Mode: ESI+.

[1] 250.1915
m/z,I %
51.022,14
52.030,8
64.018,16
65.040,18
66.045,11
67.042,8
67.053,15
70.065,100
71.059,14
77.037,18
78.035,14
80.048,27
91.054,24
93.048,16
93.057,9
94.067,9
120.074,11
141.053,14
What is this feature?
By mass alone: 71.059 C3H7N2+, 70.065 C4H8N+, 65.040 C5H5+. Candidate ion formulas, none certain: C14H24N3O+ (score 0.14, explains 82%). Eluted at 48 s.

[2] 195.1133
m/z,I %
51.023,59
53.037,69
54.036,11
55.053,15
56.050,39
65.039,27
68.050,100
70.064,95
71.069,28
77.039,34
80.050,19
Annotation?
Ion C10H15N2O2+, likely [M+H]+ of C10H14N2O2; structure open. Eluted at 54 s.
Assigned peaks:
80.050: C5H6N+
77.039: C6H5+
70.064: C4H8N+
68.050: C4H6N+
65.039: C5H5+
56.050: C3H6N+
55.053: C4H7+
53.037: C4H5+
51.023: C4H3+
Structure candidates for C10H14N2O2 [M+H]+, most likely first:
O=C1C2CCCN2C(=O)C2CCCN12, p=0.30
C=CCC1NC(=O)C2CCCN2C1=O, p=0.05
not listed, p=0.65

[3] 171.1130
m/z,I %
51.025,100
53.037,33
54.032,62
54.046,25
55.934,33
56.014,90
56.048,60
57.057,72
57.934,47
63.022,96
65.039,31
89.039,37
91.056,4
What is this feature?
Ion C8H15N2O2+, likely [M+H]+ of C8H14N2O2; structure open. A better scan would help confirm this. Eluted at 49 s.
Assigned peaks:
89.039: C7H5+
65.039: C5H5+
63.022: C5H3+
56.048: C3H6N+
56.014: C2H2NO+
54.032: C3H4N+

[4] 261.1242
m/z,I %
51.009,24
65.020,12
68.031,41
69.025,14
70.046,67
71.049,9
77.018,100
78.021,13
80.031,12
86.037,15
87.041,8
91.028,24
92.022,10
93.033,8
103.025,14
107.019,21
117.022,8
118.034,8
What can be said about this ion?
Composition C14H17N2O3+; not identified further. A better scan would help confirm this. Some main peaks are unassigned, so the spectrum may be mixed. Eluted at 55 s.

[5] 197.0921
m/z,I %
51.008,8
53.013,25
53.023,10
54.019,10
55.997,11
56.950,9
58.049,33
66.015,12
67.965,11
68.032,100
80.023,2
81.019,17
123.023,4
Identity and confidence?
Tentative composition C9H13N2O3+. A better scan would help confirm this. Some main peaks are unassigned, so the spectrum may be mixed. Eluted at 47 s.

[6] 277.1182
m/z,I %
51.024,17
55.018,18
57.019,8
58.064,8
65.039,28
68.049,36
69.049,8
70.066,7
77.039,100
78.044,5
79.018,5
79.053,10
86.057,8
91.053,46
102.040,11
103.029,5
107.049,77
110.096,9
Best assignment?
Tentatively cyclo(3-Hydroxy-Pro-Tyr), O=C1NC(Cc2ccc(O)cc2)C(=O)N2CC(O)CC12 or a related isomer (C14H16N2O4, [M+H]+). Eluted at 43 s.
Assigned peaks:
110.096: C7H12N+
107.049: C7H7O+
91.053: C7H7+
79.053: C6H7+
79.018: C5H3O+
77.039: C6H5+
70.066: C4H8N+
68.049: C4H6N+
65.039: C5H5+
58.064: C3H8N+
55.018: C3H3O+
51.024: C4H3+
Structure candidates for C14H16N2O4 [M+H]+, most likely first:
cyclo(3-Hydroxy-Pro-Tyr), O=C1NC(Cc2ccc(O)cc2)C(=O)N2CC(O)CC12, p=0.61
not listed, p=0.39

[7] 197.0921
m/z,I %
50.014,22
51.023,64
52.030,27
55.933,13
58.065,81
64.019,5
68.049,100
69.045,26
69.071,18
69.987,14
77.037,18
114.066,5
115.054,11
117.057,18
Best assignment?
Composition C9H13N2O3+; not identified further. A better scan would help confirm this. Eluted at 48 s.
Assigned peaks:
77.037: C6H5+
69.071: C5H9+
69.045: C3H5N2+
68.049: C4H6N+
64.019: C4H2N+
58.065: C3H8N+
51.023: C4H3+
Structure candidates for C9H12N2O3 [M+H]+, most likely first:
C=CCN1C(=O)N2CCCC2(O)C1=O, p=0.06
C=CCN1C(=O)C2CC(O)CN2C1=O (in silico), p=0.04
CC=C1NC(=O)C2CC(O)CN2C1=O (in silico), p=0.03
not listed, p=0.87

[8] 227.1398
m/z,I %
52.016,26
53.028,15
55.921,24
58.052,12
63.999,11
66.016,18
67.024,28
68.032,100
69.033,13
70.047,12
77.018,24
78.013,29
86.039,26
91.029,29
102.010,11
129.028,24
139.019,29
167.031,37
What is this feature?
Composition C11H19N2O3+; not identified further. A better scan would help confirm this. Some main peaks are unassigned, so the spectrum may be mixed. Eluted at 55 s.

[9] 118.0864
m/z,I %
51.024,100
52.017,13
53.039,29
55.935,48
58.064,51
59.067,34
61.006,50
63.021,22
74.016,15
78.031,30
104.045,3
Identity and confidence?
Composition C5H12NO2+; not identified further. Eluted at 44 s.

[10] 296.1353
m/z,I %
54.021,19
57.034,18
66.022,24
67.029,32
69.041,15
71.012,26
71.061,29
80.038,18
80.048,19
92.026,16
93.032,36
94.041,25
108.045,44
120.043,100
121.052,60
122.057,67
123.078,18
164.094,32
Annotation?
Likely N6,N6-Dimethyladenosine, CN(C)c1ncnc2c1ncn2C1OC(CO)C(O)C1O (C12H17N5O4, [M+H]+). A better scan would help confirm this. Eluted at 43 s.
Assigned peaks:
108.045: C6H6NO+
80.048: C5H6N+
71.061: C3H7N2+
71.012: C3H3O2+
67.029: C3H3N2+
57.034: C3H5O+
Structure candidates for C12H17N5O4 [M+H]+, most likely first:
N6,N6-Dimethyladenosine, CN(C)c1ncnc2c1ncn2C1OC(CO)C(O)C1O, p=0.73
CN(C)c1ncnc2c1cnn2C1OC(CO)C(O)C1O, p=0.04
not listed, p=0.23

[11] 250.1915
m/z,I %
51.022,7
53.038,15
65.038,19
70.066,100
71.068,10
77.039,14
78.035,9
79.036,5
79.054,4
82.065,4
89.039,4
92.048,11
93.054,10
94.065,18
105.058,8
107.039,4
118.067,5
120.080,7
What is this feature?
By mass alone: 70.066 C4H8N+. Candidate ion formulas, none certain: C14H24N3O+ (score 0.16, explains 77%). Eluted at 47 s.

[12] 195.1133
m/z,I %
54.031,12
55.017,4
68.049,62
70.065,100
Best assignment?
Tentatively O=C1C2CCCN2C(=O)C2CCCN12 or a related isomer (C10H14N2O2, [M+H]+). Eluted at 52 s.
Assigned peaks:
70.065: C4H8N+
68.049: C4H6N+
Structure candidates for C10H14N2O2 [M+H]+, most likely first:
O=C1C2CCCN2C(=O)C2CCCN12, p=0.61
C=CCC1NC(=O)C2CCCN2C1=O, p=0.04
not listed, p=0.35

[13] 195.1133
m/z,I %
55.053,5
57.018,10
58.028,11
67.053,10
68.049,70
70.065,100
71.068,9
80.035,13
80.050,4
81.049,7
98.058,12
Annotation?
[M+H]+ of C10H14N2O2; probably O=C1C2CCCN2C(=O)C2CCCN12 or a near isomer. Eluted at 51 s.
Assigned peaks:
98.058: C5H8NO+
70.065: C4H8N+
68.049: C4H6N+
67.053: C5H7+
58.028: C2H4NO+
55.053: C4H7+
Structure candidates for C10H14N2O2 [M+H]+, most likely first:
O=C1C2CCCN2C(=O)C2CCCN12, p=0.71
C=CCC1NC(=O)C2CCCN2C1=O, p=0.05
not listed, p=0.24

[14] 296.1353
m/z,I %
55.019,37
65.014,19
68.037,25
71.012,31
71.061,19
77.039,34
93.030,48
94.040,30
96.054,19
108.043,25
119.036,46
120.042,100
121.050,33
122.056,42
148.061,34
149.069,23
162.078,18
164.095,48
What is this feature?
Likely N6,N6-Dimethyladenosine, CN(C)c1ncnc2c1ncn2C1OC(CO)C(O)C1O (C12H17N5O4, [M+H]+). Eluted at 44 s.
Assigned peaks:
162.078: C7H8N5+ (*n1cnc2c(N(C)C)ncnc21)
96.054: C4H6N3+
94.040: C4H4N3+
77.039: C6H5+
71.061: C3H7N2+
71.012: C3H3O2+
65.014: C3HN2+
55.019: C3H3O+
Structure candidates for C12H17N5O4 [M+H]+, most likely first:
N6,N6-Dimethyladenosine, CN(C)c1ncnc2c1ncn2C1OC(CO)C(O)C1O, p=0.74
not listed, p=0.26

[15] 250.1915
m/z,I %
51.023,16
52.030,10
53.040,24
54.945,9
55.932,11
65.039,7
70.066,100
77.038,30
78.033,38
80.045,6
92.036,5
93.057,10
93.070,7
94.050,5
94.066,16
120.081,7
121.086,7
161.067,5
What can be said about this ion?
By mass alone: 94.066 C6H8N+, 93.070 C7H9+, 70.066 C4H8N+, 65.039 C5H5+, 53.040 C4H5+, 51.023 C4H3+. Candidate ion formulas, none certain: C14H24N3O+ (score 0.22, explains 75%). Eluted at 48 s.

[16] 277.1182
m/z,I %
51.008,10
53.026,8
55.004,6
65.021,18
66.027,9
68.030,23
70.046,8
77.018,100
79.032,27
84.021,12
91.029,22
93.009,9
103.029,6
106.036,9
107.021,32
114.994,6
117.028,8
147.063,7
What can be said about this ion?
Composition C14H17N2O4+; not identified further. A better scan would help confirm this. Some main peaks are unassigned, so the spectrum may be mixed. Eluted at 45 s.

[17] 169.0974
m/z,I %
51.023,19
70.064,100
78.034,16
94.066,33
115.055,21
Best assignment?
Ion C8H13N2O2+, likely [M+H]+ of C8H12N2O2; structure open. Eluted at 39 s.
Assigned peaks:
94.066: C6H8N+
78.034: C5H4N+
70.064: C4H8N+
51.023: C4H3+

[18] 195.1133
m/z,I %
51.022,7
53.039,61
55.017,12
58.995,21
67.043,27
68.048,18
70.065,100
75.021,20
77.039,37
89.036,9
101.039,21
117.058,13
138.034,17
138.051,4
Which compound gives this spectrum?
Tentatively O=C1C2CCCN2C(=O)C2CCCN12 or a related isomer (C10H14N2O2, [M+H]+). A better scan would help confirm this. Eluted at 53 s.
Assigned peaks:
101.039: C8H5+
89.036: C2H5N2O2+
77.039: C6H5+
70.065: C4H8N+
68.048: C4H6N+
55.017: C3H3O+
53.039: C4H5+
51.022: C4H3+
Structure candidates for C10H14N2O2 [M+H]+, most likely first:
O=C1C2CCCN2C(=O)C2CCCN12, p=0.57
C=CCC1NC(=O)C2CCCN2C1=O, p=0.04
not listed, p=0.39

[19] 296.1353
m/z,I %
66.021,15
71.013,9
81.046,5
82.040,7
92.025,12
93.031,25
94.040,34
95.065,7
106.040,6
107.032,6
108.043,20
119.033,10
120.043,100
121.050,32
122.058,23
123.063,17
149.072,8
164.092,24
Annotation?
Likely N6,N6-Dimethyladenosine, CN(C)c1ncnc2c1ncn2C1OC(CO)C(O)C1O (C12H17N5O4, [M+H]+). Eluted at 42 s.
Assigned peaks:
164.092: C7H10N5+ (*n1cnc2c(N(C)C)ncnc21)
149.072: C8H9N2O+
119.033: C4H7O4+
108.043: C6H6NO+
106.040: C5H4N3+
94.040: C4H4N3+
82.040: C3H4N3+
81.046: C4H5N2+
71.013: C3H3O2+
Structure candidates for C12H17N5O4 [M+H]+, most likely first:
N6,N6-Dimethyladenosine, CN(C)c1ncnc2c1ncn2C1OC(CO)C(O)C1O, p=0.75
not listed, p=0.25

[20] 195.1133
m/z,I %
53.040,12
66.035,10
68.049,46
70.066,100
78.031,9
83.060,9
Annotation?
[M+H]+ of C10H14N2O2; probably O=C1C2CCCN2C(=O)C2CCCN12 or a near isomer. Eluted at 53 s.
Assigned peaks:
83.060: C4H7N2+
70.066: C4H8N+
68.049: C4H6N+
66.035: C4H4N+
Structure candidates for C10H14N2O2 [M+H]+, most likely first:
O=C1C2CCCN2C(=O)C2CCCN12, p=0.73
C=CCC1NC(=O)C2CCCN2C1=O, p=0.05
not listed, p=0.22

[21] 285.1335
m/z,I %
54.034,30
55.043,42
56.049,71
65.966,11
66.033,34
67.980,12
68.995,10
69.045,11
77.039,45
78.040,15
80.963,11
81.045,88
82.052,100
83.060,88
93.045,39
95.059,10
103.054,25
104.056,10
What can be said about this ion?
Candidate ion formulas, none certain: C15H17N4O2+ (score 0.69, explains 84%). If right, neutral C15H16N4O2, [M+H]+. If C15H17N4O2+: fragment formulas: 103.054 C8H7+, 95.059 C5H7N2+, 93.045 C5H5N2+, 83.060 C4H7N2+, 81.045 C4H5N2+, 77.039 C6H5+, 69.045 C3H5N2+, 68.995 C3HO2+, 66.033 C4H4N+, 56.049 C3H6N+, 54.034 C3H4N+. Eluted at 40 s.

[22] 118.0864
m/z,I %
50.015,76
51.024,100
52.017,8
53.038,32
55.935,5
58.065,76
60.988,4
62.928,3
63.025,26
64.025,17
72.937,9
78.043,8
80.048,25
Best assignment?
Tentative composition C5H12NO2+. Eluted at 47 s.
Assigned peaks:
58.065: C3H8N+
53.038: C4H5+
51.024: C4H3+

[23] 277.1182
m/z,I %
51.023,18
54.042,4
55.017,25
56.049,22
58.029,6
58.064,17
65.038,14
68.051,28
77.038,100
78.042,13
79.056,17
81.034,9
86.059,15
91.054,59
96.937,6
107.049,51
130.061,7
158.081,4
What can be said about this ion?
Tentatively cyclo(3-Hydroxy-Pro-Tyr), O=C1NC(Cc2ccc(O)cc2)C(=O)N2CC(O)CC12 or a related isomer (C14H16N2O4, [M+H]+). Eluted at 44 s.
Assigned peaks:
158.081: C7H12NO3+
107.049: C7H7O+
91.054: C7H7+
86.059: C4H8NO+
81.034: C5H5O+
77.038: C6H5+
68.051: C4H6N+
65.038: C5H5+
58.064: C3H8N+
58.029: C2H4NO+
56.049: C3H6N+
55.017: C3H3O+
51.023: C4H3+
Structure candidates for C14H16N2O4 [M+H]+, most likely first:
cyclo(3-Hydroxy-Pro-Tyr), O=C1NC(Cc2ccc(O)cc2)C(=O)N2CC(O)CC12, p=0.62
not listed, p=0.38

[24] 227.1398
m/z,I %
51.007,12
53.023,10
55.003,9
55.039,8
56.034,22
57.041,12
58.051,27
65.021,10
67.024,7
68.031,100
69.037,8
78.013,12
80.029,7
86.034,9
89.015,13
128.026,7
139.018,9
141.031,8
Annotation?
Composition C11H19N2O3+; not identified further. A better scan would help confirm this. Some main peaks are unassigned, so the spectrum may be mixed. Eluted at 55 s.

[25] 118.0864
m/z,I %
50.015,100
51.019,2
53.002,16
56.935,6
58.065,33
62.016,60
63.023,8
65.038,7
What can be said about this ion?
Tentative composition C5H12NO2+. Eluted at 49 s.
Assigned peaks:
65.038: C5H5+
58.065: C3H8N+
53.002: C3HO+

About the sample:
Sample origin: Antarctic bacteria
Mass spectrometer: Agilent QTOF
Study: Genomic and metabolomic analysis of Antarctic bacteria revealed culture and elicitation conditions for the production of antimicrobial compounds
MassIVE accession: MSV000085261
